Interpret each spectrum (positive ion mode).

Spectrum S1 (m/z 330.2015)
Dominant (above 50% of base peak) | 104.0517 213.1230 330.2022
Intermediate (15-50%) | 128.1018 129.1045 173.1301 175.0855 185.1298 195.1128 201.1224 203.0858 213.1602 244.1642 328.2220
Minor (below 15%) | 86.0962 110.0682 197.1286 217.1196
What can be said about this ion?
Best ion formula, uncertain: C15H28N3O5+. A better scan would help confirm this. Confidence 0.76. Retention 146 s.
Peak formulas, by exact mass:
- 86.0962: C5H12N+
- 173.1301: C8H17N2O2+
- 175.0855: C10H11N2O+
- 185.1298: C9H17N2O2+
- 195.1128: C10H15N2O2+
- 197.1286: C10H17N2O2+
- 201.1224: C9H17N2O3+
- 213.1230: C10H17N2O3+
- 213.1602: C11H21N2O2+
- 244.1642: C11H22N3O3+ (loss of C4H6O2)
- 330.2022: precursor

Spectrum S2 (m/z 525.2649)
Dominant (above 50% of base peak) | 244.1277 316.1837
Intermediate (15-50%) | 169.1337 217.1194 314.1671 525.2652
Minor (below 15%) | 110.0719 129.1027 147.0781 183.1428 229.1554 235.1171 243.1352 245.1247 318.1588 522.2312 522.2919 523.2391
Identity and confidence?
Ion C23H37N6O8+, likely [M+H]+ of C23H36N6O8; structure open. Likely class: Polypeptides. A better scan would help confirm this. Confidence 0.83. Retention 146 s.
Peak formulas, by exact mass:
- 110.0719: C5H8N3+
- 129.1027: C6H13N2O+
- 169.1337: C9H17N2O+
- 229.1554: C11H21N2O3+
- 245.1247: C9H17N4O4+
- 525.2652: precursor

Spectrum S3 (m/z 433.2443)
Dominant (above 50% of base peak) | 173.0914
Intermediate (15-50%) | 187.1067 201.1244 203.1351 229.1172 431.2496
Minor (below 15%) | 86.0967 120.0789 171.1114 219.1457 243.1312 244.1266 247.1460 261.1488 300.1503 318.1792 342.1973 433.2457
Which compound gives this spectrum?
Ion C22H33N4O5+, likely [M+H]+ of C22H32N4O5; structure open. A better scan would help confirm this. Confidence 0.72. Retention 147 s.
Candidates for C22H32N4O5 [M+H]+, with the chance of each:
- 28% CC(NC(=O)C(NC(=O)C(N)Cc1ccccc1)C(C)C)C(=O)N1CCCC1C(=O)O
- 72% something else
Peak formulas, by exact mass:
- 86.0967: C5H12N+
- 120.0789: C8H10N+
- 171.1114: C8H15N2O2+
- 173.0914: C7H13N2O3+
- 187.1067: C8H15N2O3+
- 201.1244: C9H17N2O3+
- 219.1457: C8H19N4O3+
- 229.1172: C10H17N2O4+
- 243.1312: C11H19N2O4+
- 244.1266: C10H18N3O4+
- 261.1488: C16H21O3+
- 300.1503: C20H18N3+
- 318.1792: C17H24N3O3+
- 433.2457: precursor

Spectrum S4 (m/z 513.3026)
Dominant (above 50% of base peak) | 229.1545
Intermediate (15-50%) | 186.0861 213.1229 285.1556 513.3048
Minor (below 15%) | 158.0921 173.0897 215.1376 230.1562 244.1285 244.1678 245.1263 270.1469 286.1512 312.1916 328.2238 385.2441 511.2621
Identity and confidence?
Best ion formula, uncertain: C23H41N6O7+. A better scan would help confirm this. Confidence 0.71. Retention 152 s.
Peak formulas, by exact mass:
- 158.0921: C6H12N3O2+
- 186.0861: C7H12N3O3+
- 213.1229: C10H17N2O3+
- 215.1376: C10H19N2O3+
- 229.1545: C11H21N2O3+
- 244.1285: C10H18N3O4+
- 285.1556: C12H21N4O4+
- 286.1512: C11H20N5O4+
- 513.3048: precursor

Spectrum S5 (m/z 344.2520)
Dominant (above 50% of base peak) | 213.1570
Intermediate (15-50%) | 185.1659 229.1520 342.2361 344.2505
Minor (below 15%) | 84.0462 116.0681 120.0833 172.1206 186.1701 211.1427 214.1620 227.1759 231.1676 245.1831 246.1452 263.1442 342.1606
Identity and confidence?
Ion C17H34N3O4+, likely [M+H]+ of C17H33N3O4; structure open. Likely class: Polypeptides. A better scan would help confirm this. Confidence 0.90. Retention 160 s.
Peak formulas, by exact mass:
- 185.1659: C10H21N2O+
- 211.1427: C11H19N2O2+
- 213.1570: C11H21N2O2+
- 227.1759: C12H23N2O2+
- 229.1520: C11H21N2O3+
- 231.1676: C11H23N2O3+
- 245.1831: C12H25N2O3+ (loss of C5H9NO)
- 246.1452: C10H20N3O4+ (loss of C7H14)
- 344.2505: precursor

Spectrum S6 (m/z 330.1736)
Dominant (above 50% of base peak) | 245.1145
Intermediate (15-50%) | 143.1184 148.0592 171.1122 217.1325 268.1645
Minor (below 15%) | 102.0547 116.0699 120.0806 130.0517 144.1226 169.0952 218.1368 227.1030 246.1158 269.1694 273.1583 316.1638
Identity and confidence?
Small ions: 116.0699 C5H10NO2+, 102.0547 C4H8NO2+. Retention 161 s.

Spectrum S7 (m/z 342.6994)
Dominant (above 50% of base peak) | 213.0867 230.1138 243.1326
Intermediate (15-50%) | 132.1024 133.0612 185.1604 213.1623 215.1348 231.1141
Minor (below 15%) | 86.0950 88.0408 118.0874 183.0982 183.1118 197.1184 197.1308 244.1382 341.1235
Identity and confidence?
Small ions: 118.0874 C5H12NO2+, 88.0408 C3H6NO2+, 86.0950 C5H12N+. Retention 166 s.

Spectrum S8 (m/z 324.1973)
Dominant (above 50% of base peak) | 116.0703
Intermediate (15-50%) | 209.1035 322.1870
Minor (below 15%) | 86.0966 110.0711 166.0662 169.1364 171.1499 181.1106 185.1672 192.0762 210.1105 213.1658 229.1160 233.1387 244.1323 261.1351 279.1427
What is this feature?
Small ions: 116.0703 C5H10NO2+, 86.0966 C5H12N+. Candidate ion formulas, none certain: C14H30NO7+ 0.09. Retention 166 s.

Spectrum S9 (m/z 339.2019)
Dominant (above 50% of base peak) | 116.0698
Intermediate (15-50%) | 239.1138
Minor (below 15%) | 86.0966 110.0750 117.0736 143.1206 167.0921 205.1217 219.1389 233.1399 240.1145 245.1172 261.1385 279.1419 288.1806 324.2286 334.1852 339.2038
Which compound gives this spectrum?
Best ion formula, uncertain: C16H27N4O4+. Confidence 0.77. Retention 167 s.
Peak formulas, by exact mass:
- 86.0966: C5H12N+
- 116.0698: C5H10NO2+
- 167.0921: C7H11N4O+
- 205.1217: C13H17O2+
- 219.1389: C14H19O2+
- 233.1399: C12H17N4O+
- 239.1138: C10H15N4O3+
- 279.1419: C13H19N4O3+ (loss of C3H8O)
- 339.2038: precursor

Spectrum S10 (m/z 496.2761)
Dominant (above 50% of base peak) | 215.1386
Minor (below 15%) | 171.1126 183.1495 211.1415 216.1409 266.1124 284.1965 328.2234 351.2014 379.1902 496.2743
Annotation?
Best ion formula, uncertain: C23H38N5O7+. Confidence 0.68. Retention 173 s.
Peak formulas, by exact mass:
- 171.1126: C8H15N2O2+
- 183.1495: C10H19N2O+
- 215.1386: C10H19N2O3+
- 284.1965: C14H26N3O3+
- 351.2014: C17H27N4O4+
- 496.2743: precursor

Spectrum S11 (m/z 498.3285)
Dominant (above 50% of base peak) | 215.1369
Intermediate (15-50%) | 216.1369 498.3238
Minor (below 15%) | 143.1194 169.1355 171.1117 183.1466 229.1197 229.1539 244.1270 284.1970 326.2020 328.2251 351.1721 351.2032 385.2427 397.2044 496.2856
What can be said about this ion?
Ion C24H44N5O6+, likely [M+H]+ of C24H43N5O6; structure open. Confidence 0.81. Retention 174 s.
Peak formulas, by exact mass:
- 143.1194: C7H15N2O+
- 171.1117: C8H15N2O2+
- 216.1369: C14H18NO+
- 229.1539: C11H21N2O3+
- 284.1970: C14H26N3O3+
- 326.2020: C11H28N5O6+
- 385.2427: C18H33N4O5+
- 397.2044: C18H29N4O6+
- 498.3238: precursor

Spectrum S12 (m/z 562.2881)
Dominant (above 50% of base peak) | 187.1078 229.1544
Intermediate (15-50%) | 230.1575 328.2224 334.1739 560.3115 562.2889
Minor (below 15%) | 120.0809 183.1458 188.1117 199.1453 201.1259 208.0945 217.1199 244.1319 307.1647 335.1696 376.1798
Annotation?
Ion C24H44N5O8S+, likely [M+H]+ of C24H43N5O8S; structure open. A better scan would help confirm this. Confidence 0.79. Retention 174 s.
Peak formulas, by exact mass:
- 120.0809: C8H10N+
- 187.1078: C8H15N2O3+
- 199.1453: C10H19N2O2+
- 201.1259: C14H17O+
- 229.1544: C11H21N2O3+
- 244.1319: C15H18NO2+
- 562.2889: precursor

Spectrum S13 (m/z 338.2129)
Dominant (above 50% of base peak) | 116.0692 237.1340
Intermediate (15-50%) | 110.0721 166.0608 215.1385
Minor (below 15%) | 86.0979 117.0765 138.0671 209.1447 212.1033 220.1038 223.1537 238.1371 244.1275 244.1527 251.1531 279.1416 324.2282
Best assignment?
Small ions: 116.0692 C5H10NO2+, 86.0979 C5H12N+. Retention 177 s.

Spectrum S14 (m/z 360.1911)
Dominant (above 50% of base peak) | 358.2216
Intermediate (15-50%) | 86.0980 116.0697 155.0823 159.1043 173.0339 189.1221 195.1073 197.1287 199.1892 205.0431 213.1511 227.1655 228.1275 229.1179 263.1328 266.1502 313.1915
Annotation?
Small ions: 116.0697 C5H10NO2+, 86.0980 C5H12N+. Commonly read as 86.0980 (leucine or isoleucine immonium), though other structures fit. Retention 181 s.

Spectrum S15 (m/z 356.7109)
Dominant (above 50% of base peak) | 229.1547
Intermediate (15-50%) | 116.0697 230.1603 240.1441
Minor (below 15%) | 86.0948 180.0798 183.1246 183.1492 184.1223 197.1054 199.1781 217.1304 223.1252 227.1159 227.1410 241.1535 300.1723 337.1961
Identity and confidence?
Small ions: 116.0697 C5H10NO2+, 86.0948 C5H12N+. Retention 182 s.

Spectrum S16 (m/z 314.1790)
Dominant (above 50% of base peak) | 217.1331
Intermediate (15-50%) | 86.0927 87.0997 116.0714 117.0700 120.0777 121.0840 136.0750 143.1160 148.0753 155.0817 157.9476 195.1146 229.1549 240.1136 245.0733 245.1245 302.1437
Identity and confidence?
Small ions: 121.0840 C5H13O3+, 116.0714 C5H10NO2+. Retention 185 s.

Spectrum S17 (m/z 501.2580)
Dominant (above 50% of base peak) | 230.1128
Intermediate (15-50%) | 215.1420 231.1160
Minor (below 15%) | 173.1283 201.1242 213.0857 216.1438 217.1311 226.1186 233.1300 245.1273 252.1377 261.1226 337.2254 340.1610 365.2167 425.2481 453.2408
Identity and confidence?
Candidate ion formulas, none certain: C27H37N2O7+ 0.08. Retention 193 s.

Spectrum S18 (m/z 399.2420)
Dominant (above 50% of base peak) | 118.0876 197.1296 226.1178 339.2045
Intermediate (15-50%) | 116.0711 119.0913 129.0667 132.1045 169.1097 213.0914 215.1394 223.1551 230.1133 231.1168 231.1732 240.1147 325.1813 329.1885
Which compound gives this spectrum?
Small ions: 118.0876 C5H12NO2+, 116.0711 C5H10NO2+. Retention 193 s.

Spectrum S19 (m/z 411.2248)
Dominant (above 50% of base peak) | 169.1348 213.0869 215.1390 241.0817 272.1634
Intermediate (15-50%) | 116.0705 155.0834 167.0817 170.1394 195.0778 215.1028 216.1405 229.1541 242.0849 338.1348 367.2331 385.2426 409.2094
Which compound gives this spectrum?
Losses from the precursor: CO2 to 367.2331. Small ions: 116.0705 C5H10NO2+. Retention 194 s.

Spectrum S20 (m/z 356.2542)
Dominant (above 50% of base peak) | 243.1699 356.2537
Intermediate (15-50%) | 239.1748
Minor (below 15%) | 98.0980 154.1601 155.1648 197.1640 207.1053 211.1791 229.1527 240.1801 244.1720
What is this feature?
Ion C18H34N3O4+, likely [M+H]+ of C18H33N3O4; structure open. Likely class: Carboxylic acids and derivatives. A better scan would help confirm this. Confidence 0.75. Retention 194 s.
Peak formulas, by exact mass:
- 154.1601: C10H20N+
- 197.1640: C11H21N2O+
- 211.1791: C12H23N2O+
- 229.1527: C11H21N2O3+
- 239.1748: C13H23N2O2+
- 243.1699: C12H23N2O3+
- 356.2537: precursor

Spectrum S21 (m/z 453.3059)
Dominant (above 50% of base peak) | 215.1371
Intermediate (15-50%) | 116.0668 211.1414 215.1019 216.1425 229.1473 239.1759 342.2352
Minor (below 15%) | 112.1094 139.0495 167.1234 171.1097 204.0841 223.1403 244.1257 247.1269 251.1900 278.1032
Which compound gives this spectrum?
Ion C23H41N4O5+, likely [M+H]+ of C23H40N4O5; structure open. A better scan would help confirm this. Confidence 0.71. Retention 197 s.
Peak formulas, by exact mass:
- 139.0495: C6H7N2O2+
- 215.1019: C9H15N2O4+
- 215.1371: C10H19N2O3+
- 223.1403: C7H19N4O4+
- 239.1759: C13H23N2O2+
- 247.1269: C10H19N2O5+
- 342.2352: C17H32N3O4+

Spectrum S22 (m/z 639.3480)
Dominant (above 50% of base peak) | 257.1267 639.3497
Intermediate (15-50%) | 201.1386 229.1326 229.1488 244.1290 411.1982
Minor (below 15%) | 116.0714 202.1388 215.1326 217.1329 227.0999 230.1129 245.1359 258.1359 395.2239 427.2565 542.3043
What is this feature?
Ion C33H47N6O7+, likely [M+H]+ of C33H46N6O7; structure open. A better scan would help confirm this. Confidence 0.75. Retention 198 s.
Peak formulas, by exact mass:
- 116.0714: C5H10NO2+
- 201.1386: C13H17N2+
- 217.1329: C13H17N2O+
- 229.1326: C14H17N2O+
- 230.1129: C9H16N3O4+
- 244.1290: C10H18N3O4+
- 639.3497: precursor

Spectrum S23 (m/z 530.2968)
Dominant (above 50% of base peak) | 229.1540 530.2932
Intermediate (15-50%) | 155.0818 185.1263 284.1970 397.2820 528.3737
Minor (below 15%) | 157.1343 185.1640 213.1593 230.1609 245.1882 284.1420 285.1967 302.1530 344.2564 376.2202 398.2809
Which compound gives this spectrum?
Tentatively CCC(C)C(NC(=O)C1CCCN1C(=O)C(Cc1ccccc1)NC(=O)C1CCCN1C(=O)CN)C(=O)O or a related isomer (C27H39N5O6, [M+H]+). Likely class: Polypeptides. Confidence 0.50. Retention 199 s.
Candidates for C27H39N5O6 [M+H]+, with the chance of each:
- 16% CC(C)CC(NC(=O)C1CCCN1C(=O)C(Cc1ccccc1)NC(=O)C1CCCN1C(=O)CN)C(=O)O
- 13% CCC(C)C(NC(=O)C1CCCN1C(=O)C(Cc1ccccc1)NC(=O)C1CCCN1C(=O)CN)C(=O)O
- 71% something else
Peak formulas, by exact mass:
- 155.0818: C7H11N2O2+
- 157.1343: C8H17N2O+
- 185.1640: C10H21N2O+
- 213.1593: C11H21N2O2+
- 229.1540: C11H21N2O3+
- 230.1609: C9H20N5O2+
- 284.1970: C14H26N3O3+
- 285.1967: C18H25N2O+
- 302.1530: C16H20N3O3+
- 398.2809: C24H36N3O2+
- 530.2932: precursor

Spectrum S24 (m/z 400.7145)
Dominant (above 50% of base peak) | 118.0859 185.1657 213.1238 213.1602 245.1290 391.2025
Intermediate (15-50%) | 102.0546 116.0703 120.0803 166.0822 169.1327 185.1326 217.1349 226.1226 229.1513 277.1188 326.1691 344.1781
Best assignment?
Small ions: 118.0859 C5H12NO2+, 116.0703 C5H10NO2+, 102.0546 C4H8NO2+. Retention 203 s.

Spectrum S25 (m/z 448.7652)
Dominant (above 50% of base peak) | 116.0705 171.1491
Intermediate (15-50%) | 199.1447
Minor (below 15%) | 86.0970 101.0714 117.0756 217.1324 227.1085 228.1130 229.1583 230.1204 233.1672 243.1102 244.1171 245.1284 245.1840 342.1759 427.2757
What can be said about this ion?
Small ions: 116.0705 C5H10NO2+, 101.0714 C4H9N2O+, 86.0970 C5H12N+. Retention 203 s.

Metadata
Species: Staphylococcus epidermidis
MS platform: maXis
Extract: methanol
Setting: healthy human skin isolate
Medium: Tryptic Soy Broth
Material: bacterial culture supernatant extract
Dataset: Staphylococcus healthy skin isolates
